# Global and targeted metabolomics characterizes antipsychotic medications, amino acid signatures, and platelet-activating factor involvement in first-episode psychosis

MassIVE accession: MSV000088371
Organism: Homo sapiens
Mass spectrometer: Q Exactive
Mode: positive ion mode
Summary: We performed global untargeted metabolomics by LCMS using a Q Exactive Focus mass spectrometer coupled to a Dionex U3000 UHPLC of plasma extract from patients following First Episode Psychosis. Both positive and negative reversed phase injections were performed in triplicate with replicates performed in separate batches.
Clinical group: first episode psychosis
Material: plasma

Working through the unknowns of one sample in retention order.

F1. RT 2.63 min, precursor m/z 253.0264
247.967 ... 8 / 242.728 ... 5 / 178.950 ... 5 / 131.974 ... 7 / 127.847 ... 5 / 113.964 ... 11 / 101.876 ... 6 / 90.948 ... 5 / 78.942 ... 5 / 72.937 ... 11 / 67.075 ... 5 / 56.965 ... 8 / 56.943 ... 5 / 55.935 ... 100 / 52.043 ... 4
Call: Likely inorganic or metal-containing ion.

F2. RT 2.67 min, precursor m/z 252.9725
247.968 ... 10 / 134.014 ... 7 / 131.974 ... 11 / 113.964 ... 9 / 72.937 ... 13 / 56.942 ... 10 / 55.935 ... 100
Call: Likely inorganic or metal-containing ion.

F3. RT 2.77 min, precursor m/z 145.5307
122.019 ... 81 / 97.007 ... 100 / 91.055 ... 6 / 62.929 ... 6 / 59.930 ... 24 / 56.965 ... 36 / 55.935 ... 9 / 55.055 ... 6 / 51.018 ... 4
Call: No confident formula. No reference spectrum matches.

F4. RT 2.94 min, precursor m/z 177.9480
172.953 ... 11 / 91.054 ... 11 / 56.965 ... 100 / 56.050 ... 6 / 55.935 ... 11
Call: Likely inorganic or metal-containing ion.

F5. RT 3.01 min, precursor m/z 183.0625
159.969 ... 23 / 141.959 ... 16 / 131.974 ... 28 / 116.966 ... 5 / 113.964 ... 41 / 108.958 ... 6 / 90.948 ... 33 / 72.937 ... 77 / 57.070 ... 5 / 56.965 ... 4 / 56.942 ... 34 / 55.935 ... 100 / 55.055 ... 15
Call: Ion formula C7H12NaO4+; adduct and structure open. Much of the strong signal is not assigned to this ion.

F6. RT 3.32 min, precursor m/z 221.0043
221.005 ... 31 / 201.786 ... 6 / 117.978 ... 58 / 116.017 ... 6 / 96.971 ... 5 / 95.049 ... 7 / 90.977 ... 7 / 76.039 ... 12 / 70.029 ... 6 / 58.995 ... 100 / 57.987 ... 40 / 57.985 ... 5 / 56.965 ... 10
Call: C6H9N2O3S2+; most likely C6H8N2O3S2 as [M+H]+. No structure assigned. Class: Carboxylic acids and derivatives.
Chance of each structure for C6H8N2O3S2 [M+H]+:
O=C(O)CNC(=O)C1CSC(=S)N1: 33%
not listed: 67%
Fragment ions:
221.005 = C6H9N2O3S2+ precursor
117.978 = C3H4NS2+
116.017 = C4H6NOS+
95.049 = C6H7O+
76.039 = C2H6NO2+
70.029 = C3H4NO+
58.995 = C2H3S+

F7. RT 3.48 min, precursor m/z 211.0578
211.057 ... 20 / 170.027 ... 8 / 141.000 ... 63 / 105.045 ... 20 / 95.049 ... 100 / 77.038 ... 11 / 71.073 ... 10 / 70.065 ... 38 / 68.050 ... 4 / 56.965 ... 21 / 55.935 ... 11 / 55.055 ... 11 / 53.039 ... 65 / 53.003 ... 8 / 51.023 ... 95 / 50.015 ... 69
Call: Low-mass fragments fit 105.045 C6H5N2+, 95.049 C6H7O+, 55.055 C4H7+, 53.039 C4H5+, 51.023 C4H3+. No confident formula. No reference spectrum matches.

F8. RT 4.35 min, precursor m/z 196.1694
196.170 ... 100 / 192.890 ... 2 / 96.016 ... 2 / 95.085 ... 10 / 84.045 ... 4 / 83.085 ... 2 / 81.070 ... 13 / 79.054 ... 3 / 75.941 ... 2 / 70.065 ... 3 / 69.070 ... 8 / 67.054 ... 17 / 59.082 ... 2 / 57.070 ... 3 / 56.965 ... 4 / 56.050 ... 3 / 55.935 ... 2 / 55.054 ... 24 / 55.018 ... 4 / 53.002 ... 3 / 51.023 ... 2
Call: C12H22NO+; most likely C12H21NO as [M+H]+. No structure assigned.
Chance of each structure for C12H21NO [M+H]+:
5-[(E)-oct-1-enyl]pyrrolidin-2-one, CCCCCCC=CC1CCC(=O)N1: 16%
not listed: 84%
Fragment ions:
196.170 = C12H22NO+ precursor
95.085 = C7H11+
84.045 = C4H6NO+
83.085 = C6H11+
81.070 = C6H9+
79.054 = C6H7+
70.065 = C4H8N+
69.070 = C5H9+
67.054 = C5H7+
57.070 = C4H9+
56.050 = C3H6N+
55.054 = C4H7+
55.018 = C3H3O+
53.002 = C3HO+
51.023 = C4H3+

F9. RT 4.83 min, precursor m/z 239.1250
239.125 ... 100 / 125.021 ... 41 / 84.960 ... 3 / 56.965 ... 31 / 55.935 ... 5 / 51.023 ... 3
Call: C11H20NaO4+; most likely C11H20O4 as [M+Na]+. No structure assigned.
Chance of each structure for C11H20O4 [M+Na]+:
Butyl butyryllactate, CCCCOC(=O)C(C)OC(=O)CCC: 11%
not listed: 89%
Fragment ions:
239.125 = C11H20NaO4+ precursor
125.021 = C4H6NaO3+
51.023 = C4H3+

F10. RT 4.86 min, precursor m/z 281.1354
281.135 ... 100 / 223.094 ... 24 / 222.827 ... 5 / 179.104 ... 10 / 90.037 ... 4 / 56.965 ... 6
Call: C13H22NaO5+; most likely C13H22O5 as [M+Na]+. No structure assigned.
Fragment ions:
281.135 = C13H22NaO5+ precursor
223.094 = C10H16NaO4+
179.104 = C9H16NaO2+

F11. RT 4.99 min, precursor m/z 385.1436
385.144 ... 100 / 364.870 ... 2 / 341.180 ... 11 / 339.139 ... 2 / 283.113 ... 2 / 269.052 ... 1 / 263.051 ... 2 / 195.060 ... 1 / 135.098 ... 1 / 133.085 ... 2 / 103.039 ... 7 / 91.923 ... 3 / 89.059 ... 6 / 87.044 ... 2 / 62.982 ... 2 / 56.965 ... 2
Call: Precursor loses CH2O2 to 339.139. Low-mass fragments fit 103.039 C4H7O3+, 89.059 C4H9O2+, 87.044 C4H7O2+. Possible markers: 89.059 (polyethylene glycol unit). No confident formula. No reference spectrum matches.

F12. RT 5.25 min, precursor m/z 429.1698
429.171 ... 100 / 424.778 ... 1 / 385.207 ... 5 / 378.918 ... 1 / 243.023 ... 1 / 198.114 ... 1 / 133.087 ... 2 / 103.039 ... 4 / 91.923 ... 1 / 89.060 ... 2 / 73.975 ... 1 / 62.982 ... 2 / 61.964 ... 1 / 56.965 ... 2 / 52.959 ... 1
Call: Low-mass fragments fit 133.087 C6H13O3+, 103.039 C4H7O3+, 89.060 C4H9O2+. Possible markers: 133.087 (polyethylene glycol unit), 89.060 (polyethylene glycol unit). No confident formula. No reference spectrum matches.

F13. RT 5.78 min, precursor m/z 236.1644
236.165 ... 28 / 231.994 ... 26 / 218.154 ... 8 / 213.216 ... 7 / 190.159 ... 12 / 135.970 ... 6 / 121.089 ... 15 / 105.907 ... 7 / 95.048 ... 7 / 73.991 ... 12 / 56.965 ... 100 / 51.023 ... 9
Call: C14H22NO2+; most likely C14H21NO2 as [M+H]+. No structure assigned. Much of the strong signal is not assigned to this ion.

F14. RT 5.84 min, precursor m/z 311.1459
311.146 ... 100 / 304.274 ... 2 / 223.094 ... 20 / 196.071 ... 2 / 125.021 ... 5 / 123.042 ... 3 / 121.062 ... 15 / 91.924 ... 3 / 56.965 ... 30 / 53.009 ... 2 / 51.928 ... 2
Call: Ion formula probably C14H24NaO6+.
Chance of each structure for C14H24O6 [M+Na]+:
dipropan-2-yl 3,3-dimethoxycyclobutane-1,1-dicarboxylate, COC1(OC)CC(C(=O)OC(C)C)(C(=O)OC(C)C)C1: 42%
not listed: 58%
Fragment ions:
311.146 = C14H24NaO6+ precursor
223.094 = C10H16NaO4+
125.021 = C4H6NaO3+
123.042 = C5H8NaO2+
121.062 = C6H10NaO+

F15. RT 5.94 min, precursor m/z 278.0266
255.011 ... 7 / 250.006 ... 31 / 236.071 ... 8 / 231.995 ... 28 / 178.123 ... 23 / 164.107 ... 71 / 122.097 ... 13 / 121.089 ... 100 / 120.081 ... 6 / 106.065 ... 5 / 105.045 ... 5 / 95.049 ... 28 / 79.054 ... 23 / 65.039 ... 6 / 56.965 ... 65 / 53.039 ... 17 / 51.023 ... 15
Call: Low-mass fragments fit 95.049 C6H7O+, 65.039 C5H5+, 53.039 C4H5+, 51.023 C4H3+. No confident formula. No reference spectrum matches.

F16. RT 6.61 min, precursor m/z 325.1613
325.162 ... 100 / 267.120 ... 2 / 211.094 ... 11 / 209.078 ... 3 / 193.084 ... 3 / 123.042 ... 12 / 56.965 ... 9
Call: Ion formula probably C15H26NaO6+.
Fragment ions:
325.162 = C15H26NaO6+ precursor
267.120 = C12H20NaO5+
211.094 = C9H16NaO4+
209.078 = C9H14NaO4+
193.084 = C9H14NaO3+
123.042 = C5H8NaO2+

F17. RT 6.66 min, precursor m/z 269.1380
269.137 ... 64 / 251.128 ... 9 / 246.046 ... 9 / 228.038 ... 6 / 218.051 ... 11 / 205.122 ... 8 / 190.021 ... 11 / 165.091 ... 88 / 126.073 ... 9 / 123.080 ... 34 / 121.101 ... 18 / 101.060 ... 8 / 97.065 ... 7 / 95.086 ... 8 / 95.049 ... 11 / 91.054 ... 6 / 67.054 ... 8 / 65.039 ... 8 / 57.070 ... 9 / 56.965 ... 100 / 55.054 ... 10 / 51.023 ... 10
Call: Ion formula probably C14H21O5+.
Fragment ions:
269.137 = C14H21O5+ precursor
251.128 = C14H19O4+
205.122 = C13H17O2+
165.091 = C10H13O2+
123.080 = C8H11O+
121.101 = C9H13+
101.060 = C5H9O2+
97.065 = C6H9O+
95.086 = C7H11+
95.049 = C6H7O+
91.054 = C7H7+
67.054 = C5H7+
65.039 = C5H5+
57.070 = C4H9+
55.054 = C4H7+
51.023 = C4H3+

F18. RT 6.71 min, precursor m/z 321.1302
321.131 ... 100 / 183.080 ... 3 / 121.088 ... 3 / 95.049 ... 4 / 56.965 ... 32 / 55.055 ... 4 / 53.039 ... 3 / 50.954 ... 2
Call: Low-mass fragments fit 95.049 C6H7O+, 55.055 C4H7+, 53.039 C4H5+. No confident formula. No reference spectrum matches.

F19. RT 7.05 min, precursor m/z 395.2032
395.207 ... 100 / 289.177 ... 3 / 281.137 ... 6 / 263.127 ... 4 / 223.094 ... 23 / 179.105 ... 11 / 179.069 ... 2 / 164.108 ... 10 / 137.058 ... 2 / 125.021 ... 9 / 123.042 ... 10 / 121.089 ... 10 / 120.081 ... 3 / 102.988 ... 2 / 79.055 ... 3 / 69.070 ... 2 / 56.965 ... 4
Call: Low-mass fragments fit 120.081 C8H10N+, 79.055 C6H7+, 69.070 C5H9+. No confident formula. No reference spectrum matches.

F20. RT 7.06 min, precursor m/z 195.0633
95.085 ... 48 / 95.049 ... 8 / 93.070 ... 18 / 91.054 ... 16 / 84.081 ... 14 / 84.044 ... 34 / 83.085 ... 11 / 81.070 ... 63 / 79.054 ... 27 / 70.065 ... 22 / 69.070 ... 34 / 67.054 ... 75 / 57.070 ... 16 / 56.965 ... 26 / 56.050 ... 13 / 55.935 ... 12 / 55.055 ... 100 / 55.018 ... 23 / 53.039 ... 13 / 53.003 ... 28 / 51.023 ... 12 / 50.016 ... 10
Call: Low-mass fragments fit 95.085 C7H11+, 95.049 C6H7O+, 93.070 C7H9+, 91.054 C7H7+, 84.044 C4H6NO+, 83.085 C6H11+, 81.070 C6H9+, 79.054 C6H7+, 69.070 C5H9+, 67.054 C5H7+, 57.070 C4H9+, 56.050 C3H6N+, 55.055 C4H7+, 55.018 C3H3O+, 53.039 C4H5+, 51.023 C4H3+. Possible markers: 91.054 (benzyl or tropylium), 84.044 (glutamate or glutamine fragment). No confident formula. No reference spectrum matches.

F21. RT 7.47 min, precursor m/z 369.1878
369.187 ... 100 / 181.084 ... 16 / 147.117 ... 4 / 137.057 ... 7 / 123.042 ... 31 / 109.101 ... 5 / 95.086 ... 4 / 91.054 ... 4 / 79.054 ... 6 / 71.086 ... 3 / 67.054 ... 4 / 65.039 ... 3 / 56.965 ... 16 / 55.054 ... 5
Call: Low-mass fragments fit 147.117 C11H15+, 109.101 C8H13+, 95.086 C7H11+, 91.054 C7H7+, 79.054 C6H7+, 71.086 C5H11+, 67.054 C5H7+, 65.039 C5H5+, 55.054 C4H7+. No confident formula. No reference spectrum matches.

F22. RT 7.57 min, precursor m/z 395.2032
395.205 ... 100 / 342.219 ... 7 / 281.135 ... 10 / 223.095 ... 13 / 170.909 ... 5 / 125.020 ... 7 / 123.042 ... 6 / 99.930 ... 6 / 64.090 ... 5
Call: Ion formula probably C19H32NaO7+.
Chance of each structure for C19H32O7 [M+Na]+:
Myriaporone 3, CC=CC(C)C1OC1(C)C(O)C(CO)C(=O)C1COC(O)(CC)CC1O: 42%
CC=CC(C)C1OC1(C)C(O)C(CO)C(=O)C(CO)C(O)CC(=O)CC: 3%
not listed: 55%
Fragment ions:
395.205 = C19H32NaO7+ precursor
281.135 = C13H22NaO5+
223.095 = C12H15O4+
125.020 = C4H6NaO3+
123.042 = C5H8NaO2+
